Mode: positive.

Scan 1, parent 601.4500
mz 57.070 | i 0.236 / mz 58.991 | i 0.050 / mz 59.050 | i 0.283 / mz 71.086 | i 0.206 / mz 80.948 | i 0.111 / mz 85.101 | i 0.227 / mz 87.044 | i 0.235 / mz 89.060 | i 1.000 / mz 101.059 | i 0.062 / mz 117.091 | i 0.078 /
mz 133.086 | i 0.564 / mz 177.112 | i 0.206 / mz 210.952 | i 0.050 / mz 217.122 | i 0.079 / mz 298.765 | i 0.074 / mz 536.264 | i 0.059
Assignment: Fragments with one fitting formula: 133.086 C6H13O3+, 89.060 C4H9O2+, 87.044 C4H7O2+, 85.101 C6H13+, 71.086 C5H11+, 59.050 C3H7O+, 57.070 C4H9+. Possible markers: 133.086 (polyethylene glycol unit), 89.060 (polyethylene glycol unit). Formula: undetermined. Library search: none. tR 493 s.

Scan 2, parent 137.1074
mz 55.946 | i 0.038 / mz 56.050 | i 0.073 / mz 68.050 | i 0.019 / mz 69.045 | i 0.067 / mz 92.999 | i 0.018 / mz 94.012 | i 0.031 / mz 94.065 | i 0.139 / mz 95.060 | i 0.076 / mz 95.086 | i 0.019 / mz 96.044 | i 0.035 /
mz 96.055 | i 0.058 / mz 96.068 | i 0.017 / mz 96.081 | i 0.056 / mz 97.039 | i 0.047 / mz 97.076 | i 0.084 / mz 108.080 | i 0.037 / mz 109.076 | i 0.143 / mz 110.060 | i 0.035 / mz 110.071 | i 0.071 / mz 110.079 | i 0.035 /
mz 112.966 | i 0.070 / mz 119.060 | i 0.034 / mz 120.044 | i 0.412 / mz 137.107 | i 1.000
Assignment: Composition C8H13N2+; not identified further. This scan alone may not settle the call. tR 523 s.

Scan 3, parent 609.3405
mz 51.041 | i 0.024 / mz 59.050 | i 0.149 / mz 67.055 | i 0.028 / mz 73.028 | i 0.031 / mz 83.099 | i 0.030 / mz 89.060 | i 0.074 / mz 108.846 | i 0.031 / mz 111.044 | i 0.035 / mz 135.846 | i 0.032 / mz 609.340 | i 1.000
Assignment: [M+Na]+ of C34H50O8, probably Cc1cc(CCC(=O)OCCOCCOCCOC(=O)CCc2cc(C)c(O)c(C(C)(C)C)c2)cc(C(C)(C)C)c1O. Likely class: Benzene and substituted derivatives. This ion alone may not settle the call. Confidence 0.72. tR 465 s.
Peak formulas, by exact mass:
59.050: C3H7O+
67.055: C5H7+
73.028: C3H5O2+
111.044: C6H7O2+
609.340: C34H50NaO8+ precursor

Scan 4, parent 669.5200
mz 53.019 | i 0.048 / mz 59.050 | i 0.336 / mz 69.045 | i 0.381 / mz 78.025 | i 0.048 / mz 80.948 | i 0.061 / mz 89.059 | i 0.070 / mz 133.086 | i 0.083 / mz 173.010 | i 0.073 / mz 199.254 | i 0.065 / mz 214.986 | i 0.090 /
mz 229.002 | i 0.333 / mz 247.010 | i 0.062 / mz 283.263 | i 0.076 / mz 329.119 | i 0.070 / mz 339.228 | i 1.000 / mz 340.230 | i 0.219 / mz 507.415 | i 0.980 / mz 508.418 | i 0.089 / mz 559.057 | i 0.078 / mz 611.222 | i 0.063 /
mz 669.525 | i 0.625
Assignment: Fragments with one fitting formula: 133.086 C6H13O3+, 89.059 C4H9O2+, 69.045 C3H5N2+, 59.050 C3H7O+. Formula: undetermined. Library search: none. tR 501 s.

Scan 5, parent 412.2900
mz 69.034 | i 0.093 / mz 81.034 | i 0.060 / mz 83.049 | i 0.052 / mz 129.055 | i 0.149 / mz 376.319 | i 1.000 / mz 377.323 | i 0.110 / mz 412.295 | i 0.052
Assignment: Fragments with one fitting formula: 129.055 C6H9O3+, 83.049 C5H7O+, 81.034 C5H5O+, 69.034 C4H5O+. Formula: undetermined. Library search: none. tR 462 s.

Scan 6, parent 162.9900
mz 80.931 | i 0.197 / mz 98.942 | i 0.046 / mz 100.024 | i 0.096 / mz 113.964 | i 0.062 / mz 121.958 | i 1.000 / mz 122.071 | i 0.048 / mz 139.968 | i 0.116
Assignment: Reads as inorganic or metal-containing ion. Confidence 0.80. tR 483 s.

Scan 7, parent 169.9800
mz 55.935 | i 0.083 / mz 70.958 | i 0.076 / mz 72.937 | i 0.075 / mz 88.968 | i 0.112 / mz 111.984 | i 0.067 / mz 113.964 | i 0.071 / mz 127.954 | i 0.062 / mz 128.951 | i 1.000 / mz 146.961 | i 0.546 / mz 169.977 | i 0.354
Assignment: Reads as inorganic or metal-containing ion. Confidence 0.80. tR 478 s.

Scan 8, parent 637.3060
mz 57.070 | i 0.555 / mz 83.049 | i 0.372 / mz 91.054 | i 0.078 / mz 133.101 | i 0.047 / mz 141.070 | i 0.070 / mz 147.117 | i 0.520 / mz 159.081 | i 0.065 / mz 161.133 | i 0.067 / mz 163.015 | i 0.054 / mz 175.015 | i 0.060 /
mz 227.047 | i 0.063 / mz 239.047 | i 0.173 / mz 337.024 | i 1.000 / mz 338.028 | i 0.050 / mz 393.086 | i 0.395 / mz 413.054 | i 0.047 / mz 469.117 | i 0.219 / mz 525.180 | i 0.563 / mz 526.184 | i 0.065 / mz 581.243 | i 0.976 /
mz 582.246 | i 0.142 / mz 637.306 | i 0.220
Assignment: Tentative composition C33H51O8P2+. Confidence 0.66. tR 487 s.
Candidates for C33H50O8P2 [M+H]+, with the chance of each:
CC(C)(C)c1ccc(OP2(=O)OCC3(CO2)COP(=O)(Oc2ccc(C(C)(C)C)cc2C(C)(C)C)OC3)c(C(C)(C)C)c1: 49%
other: 51%
Peak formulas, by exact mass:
57.070: C4H9+
83.049: C5H7O+
91.054: C7H7+
133.101: C10H13+
141.070: C11H9+
147.117: C11H15+
159.081: C11H11O+
161.133: C12H17+
163.015: C5H8O4P+
175.015: C6H8O4P+
227.047: C10H12O4P+
239.047: C11H12O4P+
337.024: C11H15O8P2+
393.086: C15H23O8P2+
413.054: C17H19O8P2+
469.117: C21H27O8P2+
525.180: C25H35O8P2+
581.243: C29H43O8P2+
637.306: C33H51O8P2+ precursor

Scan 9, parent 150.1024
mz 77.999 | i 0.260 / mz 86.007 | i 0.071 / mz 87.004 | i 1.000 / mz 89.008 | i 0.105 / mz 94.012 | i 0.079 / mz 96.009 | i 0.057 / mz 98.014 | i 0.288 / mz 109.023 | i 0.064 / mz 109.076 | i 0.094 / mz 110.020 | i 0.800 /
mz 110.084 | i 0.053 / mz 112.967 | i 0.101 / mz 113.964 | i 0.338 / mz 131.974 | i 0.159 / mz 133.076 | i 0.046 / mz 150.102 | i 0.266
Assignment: Tentative composition C8H12N3+. The call may need more than this one scan. Much of the strong signal is not assigned to this ion. tR 482 s.

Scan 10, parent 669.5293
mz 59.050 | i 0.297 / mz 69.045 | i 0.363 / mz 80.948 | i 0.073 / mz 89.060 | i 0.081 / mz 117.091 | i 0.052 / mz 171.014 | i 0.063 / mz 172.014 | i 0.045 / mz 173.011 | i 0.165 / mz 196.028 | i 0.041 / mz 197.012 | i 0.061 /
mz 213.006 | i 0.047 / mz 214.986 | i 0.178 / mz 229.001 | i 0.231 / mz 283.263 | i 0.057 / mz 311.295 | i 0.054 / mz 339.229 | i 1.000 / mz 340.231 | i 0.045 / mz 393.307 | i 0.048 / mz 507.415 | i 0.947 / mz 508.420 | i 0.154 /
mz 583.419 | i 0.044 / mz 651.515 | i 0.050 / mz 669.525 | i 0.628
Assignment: Fragments with one fitting formula: 89.060 C4H9O2+, 69.045 C3H5N2+, 59.050 C3H7O+. Formula: undetermined. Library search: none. tR 531 s.

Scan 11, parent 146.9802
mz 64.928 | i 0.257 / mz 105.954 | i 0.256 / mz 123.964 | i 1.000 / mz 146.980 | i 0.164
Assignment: Reads as magnesium adduct ion (MgC2H4N2O2Cl+). Confidence 0.69. tR 530 s.

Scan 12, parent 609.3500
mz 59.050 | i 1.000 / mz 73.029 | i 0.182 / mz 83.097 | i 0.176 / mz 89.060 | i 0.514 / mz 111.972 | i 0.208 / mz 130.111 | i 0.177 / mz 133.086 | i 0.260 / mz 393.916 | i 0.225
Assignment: Fragments with one fitting formula: 89.060 C4H9O2+, 73.029 C3H5O2+, 59.050 C3H7O+. Possible markers: 89.060 (polyethylene glycol unit). Ranked ion formulas (unconfirmed): C28H54N2O10P+ (80% of fragment height). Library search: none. tR 495 s.

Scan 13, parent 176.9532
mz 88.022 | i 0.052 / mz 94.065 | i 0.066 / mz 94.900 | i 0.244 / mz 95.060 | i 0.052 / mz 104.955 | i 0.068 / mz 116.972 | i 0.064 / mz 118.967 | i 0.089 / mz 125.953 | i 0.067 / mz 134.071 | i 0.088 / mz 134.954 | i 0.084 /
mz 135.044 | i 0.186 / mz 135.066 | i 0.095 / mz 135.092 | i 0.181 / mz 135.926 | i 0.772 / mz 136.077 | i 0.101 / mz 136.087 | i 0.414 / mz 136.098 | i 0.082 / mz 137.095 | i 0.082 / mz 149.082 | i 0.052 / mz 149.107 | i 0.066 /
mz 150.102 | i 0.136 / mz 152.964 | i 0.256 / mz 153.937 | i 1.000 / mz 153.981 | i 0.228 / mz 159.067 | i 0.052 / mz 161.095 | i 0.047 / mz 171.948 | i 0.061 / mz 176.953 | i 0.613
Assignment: Formula: undetermined. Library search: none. tR 497 s.

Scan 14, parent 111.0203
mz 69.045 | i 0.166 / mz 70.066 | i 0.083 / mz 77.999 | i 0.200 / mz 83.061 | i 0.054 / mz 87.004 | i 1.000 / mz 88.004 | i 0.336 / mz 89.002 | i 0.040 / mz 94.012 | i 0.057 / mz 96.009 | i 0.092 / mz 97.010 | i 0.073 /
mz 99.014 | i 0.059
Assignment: Formula: undetermined. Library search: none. tR 551 s.

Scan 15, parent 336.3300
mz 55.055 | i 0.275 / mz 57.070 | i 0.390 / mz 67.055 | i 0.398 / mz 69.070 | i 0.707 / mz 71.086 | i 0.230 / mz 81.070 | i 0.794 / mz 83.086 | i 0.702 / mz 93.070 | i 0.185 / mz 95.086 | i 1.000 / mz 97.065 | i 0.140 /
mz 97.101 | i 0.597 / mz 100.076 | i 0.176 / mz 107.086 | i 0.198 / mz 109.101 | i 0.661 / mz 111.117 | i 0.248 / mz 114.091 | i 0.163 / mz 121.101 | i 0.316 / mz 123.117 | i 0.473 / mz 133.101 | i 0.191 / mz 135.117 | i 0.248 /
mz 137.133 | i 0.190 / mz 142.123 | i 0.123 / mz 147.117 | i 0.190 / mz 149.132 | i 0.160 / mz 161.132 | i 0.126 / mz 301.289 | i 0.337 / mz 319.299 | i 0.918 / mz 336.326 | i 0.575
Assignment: Fragments with one fitting formula: 135.117 C10H15+, 133.101 C10H13+, 123.117 C9H15+, 121.101 C9H13+, 111.117 C8H15+, 109.101 C8H13+, 107.086 C8H11+, 100.076 C5H10NO+, 97.101 C7H13+, 97.065 C6H9O+, 95.086 C7H11+, 93.070 C7H9+, 83.086 C6H11+, 81.070 C6H9+, 71.086 C5H11+, 69.070 C5H9+, 67.055 C5H7+, 57.070 C4H9+, 55.055 C4H7+. Formula: undetermined. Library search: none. tR 514 s.

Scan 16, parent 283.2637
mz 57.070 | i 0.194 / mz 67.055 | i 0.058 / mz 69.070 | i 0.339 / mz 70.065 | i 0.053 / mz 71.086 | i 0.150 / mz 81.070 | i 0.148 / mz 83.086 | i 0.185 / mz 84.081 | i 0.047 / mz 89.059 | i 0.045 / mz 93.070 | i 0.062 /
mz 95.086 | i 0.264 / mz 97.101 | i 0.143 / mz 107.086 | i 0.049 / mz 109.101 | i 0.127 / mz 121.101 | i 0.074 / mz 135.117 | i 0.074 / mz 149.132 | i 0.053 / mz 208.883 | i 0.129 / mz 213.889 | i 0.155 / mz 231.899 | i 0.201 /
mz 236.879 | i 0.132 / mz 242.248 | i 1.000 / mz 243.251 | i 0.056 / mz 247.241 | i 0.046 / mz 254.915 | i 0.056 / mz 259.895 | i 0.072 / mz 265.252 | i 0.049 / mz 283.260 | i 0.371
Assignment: Composition C18H35O2+; not identified further. tR 495 s.

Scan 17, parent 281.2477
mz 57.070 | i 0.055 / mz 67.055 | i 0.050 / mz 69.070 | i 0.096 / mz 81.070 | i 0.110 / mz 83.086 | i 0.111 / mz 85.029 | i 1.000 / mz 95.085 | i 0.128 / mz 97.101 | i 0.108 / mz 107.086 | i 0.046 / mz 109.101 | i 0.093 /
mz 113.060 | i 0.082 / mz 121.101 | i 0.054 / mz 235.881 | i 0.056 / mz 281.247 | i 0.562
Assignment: C18H33O2+; most likely C18H32O2 as [M+H]+. No structure assigned. Confidence 0.71. tR 501 s.
Candidates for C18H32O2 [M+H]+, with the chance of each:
CCCCCCCCCCCCC1CC(=O)C=C(C)O1 (in silico): 13%
5,5-dihexylcyclohexane-1,3-dione, CCCCCCC1(CCCCCC)CC(=O)CC(=O)C1: 7%
other: 80%
Peak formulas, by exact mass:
57.070: C4H9+
67.055: C5H7+
69.070: C5H9+
81.070: C6H9+
83.086: C6H11+
85.029: C4H5O2+
95.085: C7H11+
97.101: C7H13+
107.086: C8H11+
109.101: C8H13+
113.060: C6H9O2+
121.101: C9H13+
281.247: C18H33O2+ precursor

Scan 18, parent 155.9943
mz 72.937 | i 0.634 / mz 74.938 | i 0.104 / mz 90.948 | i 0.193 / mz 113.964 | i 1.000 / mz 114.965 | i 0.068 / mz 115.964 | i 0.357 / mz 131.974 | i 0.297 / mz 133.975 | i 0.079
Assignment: Reads as inorganic or metal-containing ion. Confidence 0.80. tR 471 s.

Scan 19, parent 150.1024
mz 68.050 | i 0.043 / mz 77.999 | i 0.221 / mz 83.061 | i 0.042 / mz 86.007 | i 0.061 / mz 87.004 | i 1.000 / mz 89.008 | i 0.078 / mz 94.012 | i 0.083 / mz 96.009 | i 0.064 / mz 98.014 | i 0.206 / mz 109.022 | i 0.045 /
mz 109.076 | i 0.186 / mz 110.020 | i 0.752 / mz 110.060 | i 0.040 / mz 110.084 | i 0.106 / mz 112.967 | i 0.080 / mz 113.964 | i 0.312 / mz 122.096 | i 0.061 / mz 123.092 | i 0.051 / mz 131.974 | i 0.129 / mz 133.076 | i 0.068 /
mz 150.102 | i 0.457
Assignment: Tentative composition C8H12N3+. This scan alone may not settle the call. Much of the strong signal is not assigned to this ion. tR 518 s.

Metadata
Instrument: Q Exactive
Study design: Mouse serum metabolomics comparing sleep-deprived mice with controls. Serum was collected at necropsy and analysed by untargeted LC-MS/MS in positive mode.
Run type: blank
Method: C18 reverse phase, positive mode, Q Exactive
Dataset: ONR Primary - plasma
Tags: sleep, GNPS, plasma, metabolomics
MassIVE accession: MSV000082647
